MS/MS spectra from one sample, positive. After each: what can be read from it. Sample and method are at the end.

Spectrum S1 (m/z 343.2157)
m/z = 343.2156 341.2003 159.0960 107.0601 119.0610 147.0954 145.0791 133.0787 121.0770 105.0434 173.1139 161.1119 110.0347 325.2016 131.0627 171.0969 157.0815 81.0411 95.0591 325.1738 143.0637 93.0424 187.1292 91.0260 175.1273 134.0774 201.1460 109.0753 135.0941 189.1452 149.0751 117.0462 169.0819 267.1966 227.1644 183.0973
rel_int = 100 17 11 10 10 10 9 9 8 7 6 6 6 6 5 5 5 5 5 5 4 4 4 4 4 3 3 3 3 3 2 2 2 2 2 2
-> Low-mass fragments fit 110.0347 C4H4N3O+, 107.0601 C6H7N2+. Formula: undetermined. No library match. Observed at 5.1 min.

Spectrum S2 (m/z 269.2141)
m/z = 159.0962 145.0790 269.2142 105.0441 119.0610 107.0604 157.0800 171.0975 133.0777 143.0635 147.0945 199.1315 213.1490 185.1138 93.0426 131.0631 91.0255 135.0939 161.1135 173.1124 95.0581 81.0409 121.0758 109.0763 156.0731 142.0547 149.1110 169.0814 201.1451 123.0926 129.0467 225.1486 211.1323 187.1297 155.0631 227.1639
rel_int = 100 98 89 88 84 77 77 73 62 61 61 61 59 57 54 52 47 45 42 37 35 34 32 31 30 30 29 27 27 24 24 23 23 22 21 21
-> Formula: undetermined. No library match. Observed at 5.1 min.

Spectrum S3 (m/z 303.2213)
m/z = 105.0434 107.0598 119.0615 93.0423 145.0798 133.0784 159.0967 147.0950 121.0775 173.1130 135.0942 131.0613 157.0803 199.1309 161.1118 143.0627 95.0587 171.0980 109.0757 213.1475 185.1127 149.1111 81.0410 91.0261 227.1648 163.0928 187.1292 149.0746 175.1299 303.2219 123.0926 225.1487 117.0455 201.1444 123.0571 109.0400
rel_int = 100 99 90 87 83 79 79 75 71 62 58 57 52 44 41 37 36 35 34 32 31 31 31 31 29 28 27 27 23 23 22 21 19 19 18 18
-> Formula: undetermined. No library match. Observed at 5.1 min.

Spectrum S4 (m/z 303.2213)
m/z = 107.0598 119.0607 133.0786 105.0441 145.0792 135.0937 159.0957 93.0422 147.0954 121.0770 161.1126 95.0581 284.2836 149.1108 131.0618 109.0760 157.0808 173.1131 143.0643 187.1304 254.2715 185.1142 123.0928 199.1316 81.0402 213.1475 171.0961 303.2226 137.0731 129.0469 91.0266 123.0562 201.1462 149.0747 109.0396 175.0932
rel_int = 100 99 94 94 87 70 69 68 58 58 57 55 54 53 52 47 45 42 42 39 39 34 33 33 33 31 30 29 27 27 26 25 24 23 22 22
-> Formula: undetermined. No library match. Observed at 5.2 min.

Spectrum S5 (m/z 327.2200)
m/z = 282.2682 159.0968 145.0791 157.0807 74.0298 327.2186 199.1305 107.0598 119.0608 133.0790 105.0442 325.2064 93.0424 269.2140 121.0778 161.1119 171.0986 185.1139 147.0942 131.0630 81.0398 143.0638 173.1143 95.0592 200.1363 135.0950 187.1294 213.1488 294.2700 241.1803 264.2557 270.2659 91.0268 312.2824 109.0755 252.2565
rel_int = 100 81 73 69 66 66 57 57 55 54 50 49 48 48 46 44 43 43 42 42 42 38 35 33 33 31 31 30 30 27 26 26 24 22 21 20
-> Low-mass fragments fit 119.0608 C7H7N2+, 109.0755 C6H9N2+, 107.0598 C6H7N2+, 105.0442 C6H5N2+. Formula: undetermined. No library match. Observed at 5.2 min.

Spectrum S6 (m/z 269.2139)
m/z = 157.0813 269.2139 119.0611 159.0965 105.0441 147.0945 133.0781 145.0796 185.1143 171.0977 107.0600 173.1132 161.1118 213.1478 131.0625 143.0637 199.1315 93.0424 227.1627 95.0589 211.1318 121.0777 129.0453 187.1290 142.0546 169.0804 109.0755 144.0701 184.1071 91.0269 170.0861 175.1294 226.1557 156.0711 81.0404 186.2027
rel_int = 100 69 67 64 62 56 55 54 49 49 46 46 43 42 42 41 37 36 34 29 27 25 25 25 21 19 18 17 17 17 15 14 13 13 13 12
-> Formula: undetermined. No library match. Observed at 5.2 min.

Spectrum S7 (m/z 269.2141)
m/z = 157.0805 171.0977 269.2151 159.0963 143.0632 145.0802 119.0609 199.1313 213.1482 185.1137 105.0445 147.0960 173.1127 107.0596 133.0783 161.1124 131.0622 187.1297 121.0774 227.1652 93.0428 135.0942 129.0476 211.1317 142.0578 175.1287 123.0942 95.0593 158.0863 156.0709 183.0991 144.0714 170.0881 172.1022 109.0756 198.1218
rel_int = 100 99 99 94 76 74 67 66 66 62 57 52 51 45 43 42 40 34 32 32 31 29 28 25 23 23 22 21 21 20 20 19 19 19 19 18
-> Formula: undetermined. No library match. Observed at 5.2 min.

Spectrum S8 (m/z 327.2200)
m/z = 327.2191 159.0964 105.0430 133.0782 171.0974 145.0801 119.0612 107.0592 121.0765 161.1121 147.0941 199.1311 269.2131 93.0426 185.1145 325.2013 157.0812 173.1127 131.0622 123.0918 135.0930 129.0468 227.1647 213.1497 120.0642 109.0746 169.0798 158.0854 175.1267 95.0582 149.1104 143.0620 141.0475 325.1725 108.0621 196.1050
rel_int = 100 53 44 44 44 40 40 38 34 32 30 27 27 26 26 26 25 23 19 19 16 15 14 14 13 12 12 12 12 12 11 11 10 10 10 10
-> Low-mass fragments fit 123.0918 C7H11N2+, 121.0765 C7H9N2+. Formula: undetermined. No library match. Observed at 5.2 min.

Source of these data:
Source: Sarcophyton glaucum
MS platform: maXis
Sample metadata: extract: dichloromethane-methanol (1:1); latitude and longitude as deposited: 7.18 N, 134.36 E; material: soft coral tissue, dried; method: C18 reverse phase, ESI positive, maXis; genotype: clade D
Study: Sarcophyton coral samples from Palau
Tags: coral
